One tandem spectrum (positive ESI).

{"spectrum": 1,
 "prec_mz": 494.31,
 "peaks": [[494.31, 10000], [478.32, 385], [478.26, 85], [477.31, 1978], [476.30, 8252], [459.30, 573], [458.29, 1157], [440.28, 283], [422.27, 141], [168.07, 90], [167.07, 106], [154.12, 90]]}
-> Best ion formula, uncertain: C27H44NO7+. Retention time: 2.0 min.
Chance of each structure for C27H43NO7 [M+H]+: Zygadenine, CC1CCC2N(C1)CC1C(C(O)C(O)C3(O)C1CC14OC5(O)C(O)CCC1(C)C5CCC34)C2(C)O: 42%; other: 58%

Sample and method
Acquired on: Maxis II HD Bruker q-TOF
Run type: standard
Data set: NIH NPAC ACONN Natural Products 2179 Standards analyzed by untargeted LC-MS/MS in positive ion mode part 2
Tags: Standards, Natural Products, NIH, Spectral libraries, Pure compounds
